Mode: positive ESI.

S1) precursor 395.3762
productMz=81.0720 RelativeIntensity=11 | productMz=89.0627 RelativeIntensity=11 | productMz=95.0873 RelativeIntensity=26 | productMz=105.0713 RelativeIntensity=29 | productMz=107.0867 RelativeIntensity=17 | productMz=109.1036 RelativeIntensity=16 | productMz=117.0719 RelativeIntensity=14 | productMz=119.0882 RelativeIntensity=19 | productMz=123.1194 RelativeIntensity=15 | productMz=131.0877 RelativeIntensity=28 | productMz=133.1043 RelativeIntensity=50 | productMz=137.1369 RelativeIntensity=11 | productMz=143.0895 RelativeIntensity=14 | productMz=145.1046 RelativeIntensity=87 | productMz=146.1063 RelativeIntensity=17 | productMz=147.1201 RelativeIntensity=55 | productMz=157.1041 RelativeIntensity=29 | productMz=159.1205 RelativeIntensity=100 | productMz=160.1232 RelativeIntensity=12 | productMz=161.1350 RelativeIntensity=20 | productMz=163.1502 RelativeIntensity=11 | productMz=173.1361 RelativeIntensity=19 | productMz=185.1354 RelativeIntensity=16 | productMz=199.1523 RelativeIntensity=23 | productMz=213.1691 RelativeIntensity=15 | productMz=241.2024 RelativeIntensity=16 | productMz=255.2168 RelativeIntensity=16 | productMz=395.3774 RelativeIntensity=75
Fragments with one fitting formula: 163.1502 C12H19+, 107.0867 C8H11+, 95.0873 C7H11+. No formula scored well. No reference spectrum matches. Eluted at 464 s.

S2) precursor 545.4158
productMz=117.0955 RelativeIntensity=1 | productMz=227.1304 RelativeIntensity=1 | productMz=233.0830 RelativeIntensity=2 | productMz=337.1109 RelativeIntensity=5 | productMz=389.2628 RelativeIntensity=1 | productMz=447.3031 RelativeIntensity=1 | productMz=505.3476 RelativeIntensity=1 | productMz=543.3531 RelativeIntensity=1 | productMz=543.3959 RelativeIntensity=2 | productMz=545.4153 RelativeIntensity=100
Best ion formula, uncertain: C32H58NaO5+. Another ion of the same compound would help confirm this. Eluted at 474 s.

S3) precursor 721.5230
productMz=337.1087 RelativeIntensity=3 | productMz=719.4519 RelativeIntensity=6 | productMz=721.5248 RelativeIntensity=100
Best ion formula, uncertain: C40H74NaO9+. Another ion of the same compound would help confirm this. Eluted at 479 s.

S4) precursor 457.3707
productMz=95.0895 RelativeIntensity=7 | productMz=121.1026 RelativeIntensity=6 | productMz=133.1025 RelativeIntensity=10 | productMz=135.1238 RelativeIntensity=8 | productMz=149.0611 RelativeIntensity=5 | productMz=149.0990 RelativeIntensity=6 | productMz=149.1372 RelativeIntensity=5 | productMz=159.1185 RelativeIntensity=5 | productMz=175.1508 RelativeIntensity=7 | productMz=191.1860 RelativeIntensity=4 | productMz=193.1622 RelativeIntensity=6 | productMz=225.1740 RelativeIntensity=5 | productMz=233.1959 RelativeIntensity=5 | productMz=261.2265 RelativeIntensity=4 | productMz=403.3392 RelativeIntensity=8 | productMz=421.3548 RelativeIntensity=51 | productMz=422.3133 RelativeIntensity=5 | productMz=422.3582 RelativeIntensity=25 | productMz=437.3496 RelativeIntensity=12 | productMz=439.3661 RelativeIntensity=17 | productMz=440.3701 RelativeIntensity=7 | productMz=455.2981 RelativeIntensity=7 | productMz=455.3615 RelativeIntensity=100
Fragments with one fitting formula: 121.1026 C9H13+. Tentative formulas, best first: C27H53O3S+ (score 0.24, explains 78%). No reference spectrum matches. Eluted at 482 s.

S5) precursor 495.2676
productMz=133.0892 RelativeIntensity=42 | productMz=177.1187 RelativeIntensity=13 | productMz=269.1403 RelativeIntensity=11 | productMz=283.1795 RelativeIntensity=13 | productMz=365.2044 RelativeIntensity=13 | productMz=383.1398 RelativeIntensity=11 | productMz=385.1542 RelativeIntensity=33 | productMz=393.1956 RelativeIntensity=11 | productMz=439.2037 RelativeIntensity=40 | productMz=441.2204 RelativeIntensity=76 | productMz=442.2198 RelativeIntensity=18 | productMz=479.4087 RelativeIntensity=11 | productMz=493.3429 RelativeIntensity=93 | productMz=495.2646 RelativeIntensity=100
Likely formula C30H39O4P ([M+H]+, ion C30H40O4P+). A better scan would help confirm this. Eluted at 483 s.
Chance of each structure for C30H39O4P [M+H]+: 0.33 tris(4-tert-butylphenyl) phosphate, CC(C)(C)c1ccc(OP(=O)(Oc2ccc(C(C)(C)C)cc2)Oc2ccc(C(C)(C)C)cc2)cc1; 0.10 tris[4-(2-methylpropyl)phenyl] phosphate, CC(C)Cc1ccc(OP(=O)(Oc2ccc(CC(C)C)cc2)Oc2ccc(CC(C)C)cc2)cc1; 0.57 something else
Fragment ions: 495.2646 precursor; 441.2204 C26H34O4P+; 439.2037 C26H32O4P+; 385.1542 C22H26O4P+; 383.1398 C22H24O4P+

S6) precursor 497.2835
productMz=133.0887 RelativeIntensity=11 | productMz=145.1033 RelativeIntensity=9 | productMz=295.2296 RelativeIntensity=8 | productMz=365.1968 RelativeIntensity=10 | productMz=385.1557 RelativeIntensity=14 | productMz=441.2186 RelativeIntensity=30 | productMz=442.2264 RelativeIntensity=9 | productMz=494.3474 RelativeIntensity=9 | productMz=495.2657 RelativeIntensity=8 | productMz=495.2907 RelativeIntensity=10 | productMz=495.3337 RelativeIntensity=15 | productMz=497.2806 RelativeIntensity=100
Best ion formula, uncertain: C24H41N4O5S+. A better scan would help confirm this. Eluted at 489 s.
Chance of each structure for C24H40N4O5S [M+H]+: 0.30 Cc1c(C)c(S(=O)(=O)NC(N)=NCCCC(N)C(=O)OC(C)(C)C)c(C)c2c1OC(C)(C)CC2; 0.04 Cc1c(C)c(S(=O)(=O)NC(N)=NCCCCNC(=O)OC(C)(C)C)c(C)c2c1OC(C)(C)CC2; 0.66 something else
Fragment ions: 497.2806 precursor; 441.2186 C20H33N4O5S+; 385.1557 C16H25N4O5S+; 365.1968 C21H25N4O2+; 295.2296 C18H31O3+

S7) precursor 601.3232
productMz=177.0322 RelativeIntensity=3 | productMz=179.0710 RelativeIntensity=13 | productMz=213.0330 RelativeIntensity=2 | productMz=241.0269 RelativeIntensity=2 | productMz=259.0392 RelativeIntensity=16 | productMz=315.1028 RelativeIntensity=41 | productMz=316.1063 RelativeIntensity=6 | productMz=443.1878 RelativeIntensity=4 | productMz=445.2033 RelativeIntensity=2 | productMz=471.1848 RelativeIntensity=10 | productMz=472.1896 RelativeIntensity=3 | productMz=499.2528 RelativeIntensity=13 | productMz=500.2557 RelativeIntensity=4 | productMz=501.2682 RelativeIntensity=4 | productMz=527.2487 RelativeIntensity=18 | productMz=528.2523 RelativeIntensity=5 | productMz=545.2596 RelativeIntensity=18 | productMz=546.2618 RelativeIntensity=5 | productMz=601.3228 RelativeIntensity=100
Precursor loses C4H8 to 545.2596. Tentative formulas, best first: C30H49O12+ (score 0.34, explains 94%). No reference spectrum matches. Eluted at 492 s.

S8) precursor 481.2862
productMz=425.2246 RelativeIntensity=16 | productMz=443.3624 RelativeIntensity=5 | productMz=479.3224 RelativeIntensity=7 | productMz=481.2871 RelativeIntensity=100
Best ion formula, uncertain: C32H37N2O2+. A better scan would help confirm this. Eluted at 493 s.
Chance of each structure for C32H36N2O2 [M+H]+: 0.06 4-[4-(4-butoxyanilino)phenyl]-N-(4-butoxyphenyl)aniline, CCCCOc1ccc(Nc2ccc(-c3ccc(Nc4ccc(OCCCC)cc4)cc3)cc2)cc1; 0.05 CCCCn1c2cc3c(=O)c4c(C)cc(C)cc4n(CCCC)c3cc2c(=O)c2c(C)cc(C)cc21; 0.03 2,5,9-tributyl-12H-quinolino[2,3-b]acridine-7,14-dione, CCCCc1ccc2[nH]c3cc4c(=O)c5cc(CCCC)ccc5n(CCCC)c4cc3c(=O)c2c1; 0.86 something else
Fragment ions: 481.2871 precursor; 425.2246 C28H29N2O2+

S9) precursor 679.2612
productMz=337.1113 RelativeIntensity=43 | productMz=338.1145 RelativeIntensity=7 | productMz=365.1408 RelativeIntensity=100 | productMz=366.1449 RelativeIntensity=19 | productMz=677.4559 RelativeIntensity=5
Tentative formulas, best first: C33H43O15+ (score 0.35, explains 85%). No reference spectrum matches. Eluted at 520 s.

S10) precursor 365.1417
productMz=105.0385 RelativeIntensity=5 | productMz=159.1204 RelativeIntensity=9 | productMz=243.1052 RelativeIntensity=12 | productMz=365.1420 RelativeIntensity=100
Best ion formula, uncertain: C22H21O5+. Possibly formed in the source. Eluted at 526 s.

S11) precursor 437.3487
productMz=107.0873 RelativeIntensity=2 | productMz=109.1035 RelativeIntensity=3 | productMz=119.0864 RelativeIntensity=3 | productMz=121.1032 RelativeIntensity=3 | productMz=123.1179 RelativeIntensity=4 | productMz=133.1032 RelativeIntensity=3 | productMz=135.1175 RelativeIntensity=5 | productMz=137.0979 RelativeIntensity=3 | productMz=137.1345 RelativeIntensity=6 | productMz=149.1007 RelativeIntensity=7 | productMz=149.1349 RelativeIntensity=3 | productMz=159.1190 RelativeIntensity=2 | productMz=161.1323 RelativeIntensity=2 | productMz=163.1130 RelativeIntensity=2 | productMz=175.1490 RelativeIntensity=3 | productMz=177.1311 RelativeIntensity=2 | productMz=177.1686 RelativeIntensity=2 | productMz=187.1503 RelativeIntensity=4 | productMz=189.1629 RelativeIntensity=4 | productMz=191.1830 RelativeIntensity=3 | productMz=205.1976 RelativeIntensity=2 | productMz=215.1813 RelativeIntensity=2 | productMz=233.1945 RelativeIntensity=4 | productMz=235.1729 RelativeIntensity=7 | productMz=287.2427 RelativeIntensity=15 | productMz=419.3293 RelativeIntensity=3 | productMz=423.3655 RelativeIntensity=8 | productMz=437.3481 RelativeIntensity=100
Fragments with one fitting formula: 137.1345 C10H17+, 123.1179 C9H15+, 121.1032 C9H13+, 107.0873 C8H11+. No formula scored well. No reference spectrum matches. Eluted at 533 s.

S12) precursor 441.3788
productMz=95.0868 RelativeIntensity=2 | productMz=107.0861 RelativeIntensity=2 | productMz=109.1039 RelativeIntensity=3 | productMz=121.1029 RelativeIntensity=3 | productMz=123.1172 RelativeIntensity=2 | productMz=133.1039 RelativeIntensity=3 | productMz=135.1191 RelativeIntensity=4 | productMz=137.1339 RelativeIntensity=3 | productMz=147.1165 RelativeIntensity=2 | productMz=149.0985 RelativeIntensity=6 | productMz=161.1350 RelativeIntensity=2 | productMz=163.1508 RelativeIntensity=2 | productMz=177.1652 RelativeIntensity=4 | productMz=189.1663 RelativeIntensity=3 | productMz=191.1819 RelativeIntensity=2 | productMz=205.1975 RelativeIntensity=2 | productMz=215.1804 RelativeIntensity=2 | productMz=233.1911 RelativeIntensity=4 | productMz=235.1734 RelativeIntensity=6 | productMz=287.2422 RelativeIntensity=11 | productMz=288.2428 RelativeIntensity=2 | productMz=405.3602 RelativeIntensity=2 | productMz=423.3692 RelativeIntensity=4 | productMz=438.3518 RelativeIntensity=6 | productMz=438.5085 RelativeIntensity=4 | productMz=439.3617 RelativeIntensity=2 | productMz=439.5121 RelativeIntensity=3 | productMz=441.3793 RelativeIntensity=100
Best ion formula, uncertain: C30H49O2+. A better scan would help confirm this. Eluted at 534 s.

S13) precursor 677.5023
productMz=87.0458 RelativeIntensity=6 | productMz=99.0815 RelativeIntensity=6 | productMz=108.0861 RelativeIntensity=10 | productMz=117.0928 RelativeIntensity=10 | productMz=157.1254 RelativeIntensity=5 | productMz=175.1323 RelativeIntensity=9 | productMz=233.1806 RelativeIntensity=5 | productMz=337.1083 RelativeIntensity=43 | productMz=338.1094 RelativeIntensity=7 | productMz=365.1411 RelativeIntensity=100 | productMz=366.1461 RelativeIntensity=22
Best ion formula, uncertain: C37H70N2NaO7+. A better scan would help confirm this. Eluted at 539 s.

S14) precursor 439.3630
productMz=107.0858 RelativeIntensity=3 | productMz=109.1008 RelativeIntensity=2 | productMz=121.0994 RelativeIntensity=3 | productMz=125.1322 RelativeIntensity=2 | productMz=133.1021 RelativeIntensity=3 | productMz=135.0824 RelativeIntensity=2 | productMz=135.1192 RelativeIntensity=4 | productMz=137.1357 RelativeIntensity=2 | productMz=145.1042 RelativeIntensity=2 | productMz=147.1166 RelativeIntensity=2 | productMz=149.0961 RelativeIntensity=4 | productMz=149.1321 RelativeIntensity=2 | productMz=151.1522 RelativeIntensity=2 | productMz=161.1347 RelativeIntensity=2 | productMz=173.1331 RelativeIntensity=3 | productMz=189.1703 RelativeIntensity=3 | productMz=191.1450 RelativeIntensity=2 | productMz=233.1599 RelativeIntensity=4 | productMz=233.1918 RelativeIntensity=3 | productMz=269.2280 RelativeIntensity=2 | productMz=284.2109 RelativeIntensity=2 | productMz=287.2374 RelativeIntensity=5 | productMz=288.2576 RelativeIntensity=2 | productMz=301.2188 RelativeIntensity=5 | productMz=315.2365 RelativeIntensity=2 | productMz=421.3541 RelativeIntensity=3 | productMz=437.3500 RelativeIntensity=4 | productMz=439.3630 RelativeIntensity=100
Likely formula C30H46O2 ([M+H]+, ion C30H47O2+). Likely class: Prenol lipids. A better scan would help confirm this. Eluted at 544 s.
Fragment ions: 439.3630 precursor; 301.2188 C20H29O2+; 287.2374 C20H31O+; 269.2280 C20H29+; 233.1918 C16H25O+; 191.1450 C13H19O+; 173.1331 C13H17+; 161.1347 C12H17+; 149.1321 C11H17+; 149.0961 C10H13O+; 147.1166 C11H15+; 135.0824 C9H11O+; 133.1021 C10H13+; 125.1322 C9H17+; 109.1008 C8H13+; 107.0858 C8H11+

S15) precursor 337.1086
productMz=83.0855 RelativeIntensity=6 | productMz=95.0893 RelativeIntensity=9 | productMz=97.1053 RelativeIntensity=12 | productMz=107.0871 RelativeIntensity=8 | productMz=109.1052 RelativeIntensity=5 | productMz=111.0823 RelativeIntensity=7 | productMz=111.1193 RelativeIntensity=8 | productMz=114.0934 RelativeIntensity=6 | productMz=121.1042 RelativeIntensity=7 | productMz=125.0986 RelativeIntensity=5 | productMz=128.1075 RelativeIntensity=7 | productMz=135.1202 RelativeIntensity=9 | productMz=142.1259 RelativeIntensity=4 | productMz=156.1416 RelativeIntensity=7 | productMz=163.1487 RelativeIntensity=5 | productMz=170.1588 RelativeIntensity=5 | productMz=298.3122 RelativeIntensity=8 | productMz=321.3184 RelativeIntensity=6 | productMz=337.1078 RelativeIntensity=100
Best ion formula, uncertain: C18H18NaO5+. A better scan would help confirm this. Eluted at 549 s.

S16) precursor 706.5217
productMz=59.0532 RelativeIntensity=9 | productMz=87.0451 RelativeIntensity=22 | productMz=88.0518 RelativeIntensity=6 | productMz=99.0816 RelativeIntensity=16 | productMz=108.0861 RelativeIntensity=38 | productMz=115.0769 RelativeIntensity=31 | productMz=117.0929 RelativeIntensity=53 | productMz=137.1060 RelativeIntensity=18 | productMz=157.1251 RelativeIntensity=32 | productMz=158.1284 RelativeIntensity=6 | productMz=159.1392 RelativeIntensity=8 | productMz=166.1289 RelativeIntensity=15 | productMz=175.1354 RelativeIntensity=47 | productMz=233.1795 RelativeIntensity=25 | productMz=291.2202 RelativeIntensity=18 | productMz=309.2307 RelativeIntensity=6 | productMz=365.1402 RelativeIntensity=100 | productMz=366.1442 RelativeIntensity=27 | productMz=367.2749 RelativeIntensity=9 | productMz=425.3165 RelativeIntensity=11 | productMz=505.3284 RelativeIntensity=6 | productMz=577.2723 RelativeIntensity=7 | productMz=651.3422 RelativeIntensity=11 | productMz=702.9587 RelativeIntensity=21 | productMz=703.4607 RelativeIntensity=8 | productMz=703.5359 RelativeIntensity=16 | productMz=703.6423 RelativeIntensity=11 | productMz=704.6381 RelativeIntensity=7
Best ion formula, uncertain: C41H73NO6P+. Another ion of the same compound would help confirm this. Eluted at 550 s.

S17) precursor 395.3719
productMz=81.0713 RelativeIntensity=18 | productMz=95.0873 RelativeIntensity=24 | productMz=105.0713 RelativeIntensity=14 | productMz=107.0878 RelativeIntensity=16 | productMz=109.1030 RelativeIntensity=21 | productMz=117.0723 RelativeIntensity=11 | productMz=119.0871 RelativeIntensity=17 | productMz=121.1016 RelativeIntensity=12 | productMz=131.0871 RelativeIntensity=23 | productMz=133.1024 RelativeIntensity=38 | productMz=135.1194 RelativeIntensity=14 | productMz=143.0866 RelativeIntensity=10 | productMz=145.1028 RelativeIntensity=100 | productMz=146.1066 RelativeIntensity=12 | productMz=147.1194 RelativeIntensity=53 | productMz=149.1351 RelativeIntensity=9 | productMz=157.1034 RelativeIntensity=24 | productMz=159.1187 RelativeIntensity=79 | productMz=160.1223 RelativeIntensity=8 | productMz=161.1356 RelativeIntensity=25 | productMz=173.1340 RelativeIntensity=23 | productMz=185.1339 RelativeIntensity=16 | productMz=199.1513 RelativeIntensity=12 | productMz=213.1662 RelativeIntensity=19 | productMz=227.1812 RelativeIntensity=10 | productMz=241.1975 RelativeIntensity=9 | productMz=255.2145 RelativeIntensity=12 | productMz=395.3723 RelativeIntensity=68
Best ion formula, uncertain: C29H47+. Likely class: Steroids and steroid derivatives. A better scan would help confirm this. Eluted at 552 s.
Chance of each structure: 0.13 Ikshusterol, CCC(CCC(C)C1CCC2C3C(O)C=C4CC(O)CCC4(C)C3CCC12C)C(C)C as [M+H-2H2O]+; 0.03 Stigmast-4-ene-3,6-diol, CCC(CCC(C)C1CCC2C3CC(O)C4=CC(O)CCC4(C)C3CCC12C)C(C)C as [M+H-2H2O]+; 0.03 CCC(CCC(C)C1CCC2C3C=CC4=CC=CCC4(C)C3CCC12C)C(C)C as [M+H]+; 0.81 something else
Fragment ions: 395.3723 precursor; 241.1975 C18H25+; 227.1812 C17H23+; 213.1662 C16H21+; 185.1339 C14H17+; 173.1340 C13H17+; 159.1187 C12H15+; 157.1034 C12H13+; 145.1028 C11H13+; 143.0866 C11H11+; 133.1024 C10H13+; 131.0871 C10H11+; 121.1016 C9H13+; 119.0871 C9H11+; 109.1030 C8H13+; 105.0713 C8H9+; 95.0873 C7H11+; 81.0713 C6H9+

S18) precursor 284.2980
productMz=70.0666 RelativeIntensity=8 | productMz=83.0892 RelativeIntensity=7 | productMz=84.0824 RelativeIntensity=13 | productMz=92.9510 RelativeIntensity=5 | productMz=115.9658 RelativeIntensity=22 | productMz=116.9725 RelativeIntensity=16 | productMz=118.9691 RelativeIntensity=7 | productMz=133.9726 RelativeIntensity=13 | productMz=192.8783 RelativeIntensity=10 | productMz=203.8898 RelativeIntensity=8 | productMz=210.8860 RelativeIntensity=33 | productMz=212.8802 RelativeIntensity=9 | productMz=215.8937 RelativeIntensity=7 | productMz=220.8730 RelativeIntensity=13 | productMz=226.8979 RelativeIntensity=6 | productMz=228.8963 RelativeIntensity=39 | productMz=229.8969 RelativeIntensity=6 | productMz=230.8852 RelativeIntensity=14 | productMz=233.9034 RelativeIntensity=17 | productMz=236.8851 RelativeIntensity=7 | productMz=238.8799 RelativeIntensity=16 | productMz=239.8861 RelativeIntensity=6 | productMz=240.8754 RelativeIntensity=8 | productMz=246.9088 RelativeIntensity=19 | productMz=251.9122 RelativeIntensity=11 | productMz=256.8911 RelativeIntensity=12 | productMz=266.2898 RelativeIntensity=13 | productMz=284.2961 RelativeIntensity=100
Reads as inorganic or metal-containing ion. Eluted at 559 s.

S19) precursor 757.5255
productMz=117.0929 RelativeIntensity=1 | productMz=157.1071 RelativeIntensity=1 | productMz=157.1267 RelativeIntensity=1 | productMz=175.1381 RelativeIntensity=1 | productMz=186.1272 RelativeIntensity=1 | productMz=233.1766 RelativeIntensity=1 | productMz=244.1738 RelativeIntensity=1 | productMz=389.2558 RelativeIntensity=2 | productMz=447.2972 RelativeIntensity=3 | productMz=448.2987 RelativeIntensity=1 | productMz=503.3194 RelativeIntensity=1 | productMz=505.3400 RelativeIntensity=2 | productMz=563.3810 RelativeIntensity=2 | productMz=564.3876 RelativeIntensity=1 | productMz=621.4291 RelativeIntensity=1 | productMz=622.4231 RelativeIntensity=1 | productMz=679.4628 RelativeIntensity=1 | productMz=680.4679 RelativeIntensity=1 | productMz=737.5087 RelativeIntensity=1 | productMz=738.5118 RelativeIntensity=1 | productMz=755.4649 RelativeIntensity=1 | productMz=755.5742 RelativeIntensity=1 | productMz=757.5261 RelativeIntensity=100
Best ion formula, uncertain: C42H75N2NaO6P+. Another ion of the same compound would help confirm this. Eluted at 562 s.
Fragment ions: 757.5261 precursor; 564.3876 C32H55NO5P+; 503.3194 C23H49N2NaO6P+; 117.0929 C6H13O2+

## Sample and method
Organism or sample type: Homo sapiens
Mass spectrometer: maXis
Preparation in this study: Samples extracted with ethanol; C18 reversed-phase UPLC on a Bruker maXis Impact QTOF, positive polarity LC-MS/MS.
Method: C18 RP-UPLC maXis Impact positive mode
Clinical group: healthy late preterm infant
Material: skin swab
Keywords: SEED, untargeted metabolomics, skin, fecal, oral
